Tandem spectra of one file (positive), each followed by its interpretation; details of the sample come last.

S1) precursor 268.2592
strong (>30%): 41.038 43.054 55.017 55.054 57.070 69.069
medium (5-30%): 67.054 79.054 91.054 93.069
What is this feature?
Small ions: 67.054 C5H7+, 57.070 C4H9+, 55.054 C4H7+, 55.017 C3H3O+, 43.054 C3H7+, 41.038 C3H5+. RT 8.2 min.

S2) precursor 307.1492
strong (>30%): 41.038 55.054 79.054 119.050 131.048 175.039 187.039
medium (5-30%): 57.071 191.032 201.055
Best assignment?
Small ions: 79.054 C6H7+, 57.071 C4H9+, 55.054 C4H7+, 41.038 C3H5+. RT 8.3 min.

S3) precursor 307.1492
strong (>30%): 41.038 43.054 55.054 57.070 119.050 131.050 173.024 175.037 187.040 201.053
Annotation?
Ion formula probably C15H24NaO5+. The call may need more than this one scan. Confidence 0.64. RT 8.3 min.
Fragment ions: 175.037: C8H8NaO3+; 131.050: C9H7O+; 119.050: C8H7O+; 57.070: C4H9+; 55.054: C4H7+; 43.054: C3H7+; 41.038: C3H5+

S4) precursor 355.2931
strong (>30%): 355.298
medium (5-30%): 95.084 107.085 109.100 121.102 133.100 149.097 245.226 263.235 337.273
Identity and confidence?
Small ions: 149.097 C10H13O+, 121.102 C9H13+, 107.085 C8H11+. RT 8.3 min.

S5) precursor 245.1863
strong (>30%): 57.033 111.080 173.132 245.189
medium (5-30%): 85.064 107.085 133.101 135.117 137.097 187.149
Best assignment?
Likely formula C17H24O ([M+H]+, ion C17H25O+). Confidence 0.76. RT 8.4 min.
Fragment ions: 245.189: C17H25O+ (precursor); 187.149: C14H19+; 173.132: C13H17+; 137.097: C9H13O+; 135.117: C10H15+; 133.101: C10H13+; 111.080: C7H11O+; 107.085: C8H11+; 85.064: C5H9O+; 57.033: C3H5O+

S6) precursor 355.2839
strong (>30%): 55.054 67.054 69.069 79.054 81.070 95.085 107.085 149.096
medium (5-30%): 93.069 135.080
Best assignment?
Likely formula C21H38O4 ([M+H]+, ion C21H39O4+). Confidence 0.94. RT 8.3 min.
Fragment ions: 149.096: C10H13O+; 135.080: C9H11O+; 107.085: C8H11+; 95.085: C7H11+; 93.069: C7H9+; 81.070: C6H9+; 79.054: C6H7+; 69.069: C5H9+; 67.054: C5H7+; 55.054: C4H7+

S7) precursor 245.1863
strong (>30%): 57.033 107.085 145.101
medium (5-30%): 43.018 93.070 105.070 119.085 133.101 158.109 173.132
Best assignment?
Likely formula C17H24O ([M+H]+, ion C17H25O+). Confidence 0.73. RT 8.3 min.
Fragment ions: 173.132: C13H17+; 158.109: C12H14+•; 145.101: C11H13+; 133.101: C10H13+; 119.085: C9H11+; 107.085: C8H11+; 105.070: C8H9+; 93.070: C7H9+; 57.033: C3H5O+; 43.018: C2H3O+

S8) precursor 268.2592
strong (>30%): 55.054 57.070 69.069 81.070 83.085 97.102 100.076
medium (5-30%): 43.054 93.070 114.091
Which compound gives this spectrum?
Small ions: 57.070 C4H9+, 55.054 C4H7+, 43.054 C3H7+. RT 8.2 min.

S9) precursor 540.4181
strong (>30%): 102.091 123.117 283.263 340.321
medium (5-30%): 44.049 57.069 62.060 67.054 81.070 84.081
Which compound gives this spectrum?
Formula candidates: C31H59NO4P+ (score 0.73, explains 96%). If right, neutral C31H58NO4P, [M+H]+. Assuming C31H59NO4P+: main product ions: 123.117 C9H15+, 102.091 C5H12NO+, 84.081 C5H10N+, 81.070 C6H9+, 67.054 C5H7+, 62.060 C2H8NO+, 57.069 C4H9+, 44.049 C2H6N+. RT 8.3 min.

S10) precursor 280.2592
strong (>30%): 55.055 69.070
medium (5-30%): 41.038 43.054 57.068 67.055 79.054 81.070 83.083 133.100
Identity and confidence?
Small ions: 79.054 C6H7+, 69.070 C5H9+, 67.055 C5H7+, 55.055 C4H7+, 43.054 C3H7+, 41.038 C3H5+. RT 8.2 min.

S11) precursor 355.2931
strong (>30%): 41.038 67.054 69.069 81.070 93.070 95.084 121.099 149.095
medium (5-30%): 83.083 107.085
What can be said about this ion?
Small ions: 107.085 C8H11+, 93.070 C7H9+, 81.070 C6H9+, 69.069 C5H9+, 67.054 C5H7+, 41.038 C3H5+. Formula candidates: C20H39N2O3+ (score 0.21, explains 67%). RT 8.3 min.

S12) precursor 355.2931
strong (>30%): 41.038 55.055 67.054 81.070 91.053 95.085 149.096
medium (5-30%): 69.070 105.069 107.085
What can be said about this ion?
Small ions: 107.085 C8H11+, 105.069 C8H9+, 95.085 C7H11+, 91.053 C7H7+, 81.070 C6H9+, 69.070 C5H9+, 67.054 C5H7+, 55.055 C4H7+, 41.038 C3H5+. Possible markers: 91.053 (benzyl or tropylium). Formula candidates: C20H39N2O3+ (score 0.42, explains 97%). RT 8.2 min.

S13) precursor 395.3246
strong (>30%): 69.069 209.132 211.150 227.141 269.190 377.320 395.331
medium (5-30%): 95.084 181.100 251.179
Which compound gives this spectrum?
Small ions: 69.069 C5H9+. Formula candidates: C23H43N2O3+ (score 0.16, explains 46%). RT 8.2 min.

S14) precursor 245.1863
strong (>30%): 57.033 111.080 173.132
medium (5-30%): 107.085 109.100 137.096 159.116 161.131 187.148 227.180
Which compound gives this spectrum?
Likely formula C17H24O ([M+H]+, ion C17H25O+). Confidence 0.76. RT 8.3 min.
Fragment ions: 227.180: C17H23+; 187.148: C14H19+; 173.132: C13H17+; 159.116: C12H15+; 137.096: C9H13O+; 111.080: C7H11O+; 109.100: C8H13+; 107.085: C8H11+; 57.033: C3H5O+

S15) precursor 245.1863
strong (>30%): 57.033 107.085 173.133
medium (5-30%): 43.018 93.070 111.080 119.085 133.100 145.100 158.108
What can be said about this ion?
Likely formula C17H24O ([M+H]+, ion C17H25O+). Confidence 0.73. RT 8.4 min.
Fragment ions: 173.133: C13H17+; 158.108: C12H14+•; 145.100: C11H13+; 133.100: C10H13+; 119.085: C9H11+; 111.080: C7H11O+; 107.085: C8H11+; 93.070: C7H9+; 57.033: C3H5O+; 43.018: C2H3O+

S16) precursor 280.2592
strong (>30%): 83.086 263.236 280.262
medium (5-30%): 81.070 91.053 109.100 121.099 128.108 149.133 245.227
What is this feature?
Not annotated. RT 8.2 min.

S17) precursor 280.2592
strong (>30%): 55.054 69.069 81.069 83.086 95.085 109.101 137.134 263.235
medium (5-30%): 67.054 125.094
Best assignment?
Small ions: 69.069 C5H9+, 67.054 C5H7+, 55.054 C4H7+. RT 8.2 min.

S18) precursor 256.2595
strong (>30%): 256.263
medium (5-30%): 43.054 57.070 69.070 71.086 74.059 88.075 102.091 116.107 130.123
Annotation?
Small ions: 43.054 C3H7+. RT 8.4 min.

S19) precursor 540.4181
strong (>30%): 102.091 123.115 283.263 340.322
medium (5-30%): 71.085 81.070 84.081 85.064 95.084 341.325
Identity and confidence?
Small ions: 84.081 C5H10N+, 81.070 C6H9+, 71.085 C5H11+. RT 8.4 min.

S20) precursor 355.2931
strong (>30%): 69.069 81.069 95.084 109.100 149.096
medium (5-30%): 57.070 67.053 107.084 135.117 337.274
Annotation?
Small ions: 149.096 C10H13O+, 135.117 C10H15+, 81.069 C6H9+, 69.069 C5H9+, 67.053 C5H7+, 57.070 C4H9+. Formula candidates: C20H39N2O3+ (score 0.24, explains 67%). RT 8.3 min.

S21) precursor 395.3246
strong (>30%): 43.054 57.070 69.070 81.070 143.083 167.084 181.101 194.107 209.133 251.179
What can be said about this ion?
Small ions: 81.070 C6H9+, 69.070 C5H9+, 57.070 C4H9+, 43.054 C3H7+. Formula candidates: C23H43N2O3+ (score 0.17, explains 62%). RT 8.2 min.

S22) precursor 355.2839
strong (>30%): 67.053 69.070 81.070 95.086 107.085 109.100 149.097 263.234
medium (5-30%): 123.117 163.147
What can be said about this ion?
Tentatively the lipid MG 18:2 (C21H38O4, [M+H]+). Confidence 0.60. RT 8.3 min.
Fragment ions: 123.117: C9H15+; 109.100: C8H13+; 107.085: C8H11+; 95.086: C7H11+; 81.070: C6H9+; 69.070: C5H9+

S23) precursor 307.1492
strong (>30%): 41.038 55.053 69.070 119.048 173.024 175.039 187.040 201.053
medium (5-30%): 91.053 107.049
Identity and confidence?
Small ions: 69.070 C5H9+, 55.053 C4H7+, 41.038 C3H5+. RT 8.3 min.

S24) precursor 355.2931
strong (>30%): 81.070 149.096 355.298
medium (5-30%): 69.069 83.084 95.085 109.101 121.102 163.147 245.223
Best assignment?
Formula candidates: C20H39N2O3+ (score 0.82, explains 81%). If right, neutral C20H38N2O3, [M+H]+. Assuming C20H39N2O3+: main product ions: 245.223 C13H29N2O2+, 163.147 C12H19+, 149.096 C10H13O+, 109.101 C8H13+, 95.085 C7H11+, 83.084 C6H11+, 81.070 C6H9+, 69.069 C5H9+. RT 8.3 min.

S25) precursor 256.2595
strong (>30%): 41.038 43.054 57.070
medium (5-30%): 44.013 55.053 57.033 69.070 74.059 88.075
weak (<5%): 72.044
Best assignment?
Small ions: 55.053 C4H7+, 43.054 C3H7+, 41.038 C3H5+. RT 8.3 min.

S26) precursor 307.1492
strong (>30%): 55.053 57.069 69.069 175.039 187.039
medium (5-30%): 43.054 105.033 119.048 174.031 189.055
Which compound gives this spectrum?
Small ions: 69.069 C5H9+, 57.069 C4H9+, 55.053 C4H7+, 43.054 C3H7+. RT 8.3 min.

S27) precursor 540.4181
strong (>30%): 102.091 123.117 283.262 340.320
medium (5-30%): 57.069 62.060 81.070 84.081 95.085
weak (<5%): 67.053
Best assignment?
Formula candidates: C31H59NO4P+ (score 0.63, explains 100%). If right, neutral C31H58NO4P, [M+H]+. Assuming C31H59NO4P+: peaks explained: 123.117 C9H15+, 102.091 C5H12NO+, 95.085 C7H11+, 84.081 C5H10N+, 81.070 C6H9+, 67.053 C5H7+, 62.060 C2H8NO+, 57.069 C4H9+. RT 8.2 min.

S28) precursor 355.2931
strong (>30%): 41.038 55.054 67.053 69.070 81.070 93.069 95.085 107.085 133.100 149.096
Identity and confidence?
Small ions: 149.096 C10H13O+, 133.100 C10H13+, 107.085 C8H11+, 95.085 C7H11+, 93.069 C7H9+, 81.070 C6H9+, 69.070 C5H9+, 55.054 C4H7+, 41.038 C3H5+. Formula candidates: C20H39N2O3+ (score 0.36, explains 96%). RT 8.3 min.

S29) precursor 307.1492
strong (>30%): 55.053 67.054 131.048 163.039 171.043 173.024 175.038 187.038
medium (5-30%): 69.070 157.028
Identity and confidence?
Small ions: 69.070 C5H9+, 67.054 C5H7+, 55.053 C4H7+. RT 8.2 min.

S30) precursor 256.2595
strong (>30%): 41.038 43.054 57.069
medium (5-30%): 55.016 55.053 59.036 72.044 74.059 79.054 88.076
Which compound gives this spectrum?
Small ions: 55.053 C4H7+, 43.054 C3H7+, 41.038 C3H5+. RT 8.3 min.

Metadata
Organism: Penicillium atrosanguineum
Instrument: 6545 Q-TOF LC/MS
Preparation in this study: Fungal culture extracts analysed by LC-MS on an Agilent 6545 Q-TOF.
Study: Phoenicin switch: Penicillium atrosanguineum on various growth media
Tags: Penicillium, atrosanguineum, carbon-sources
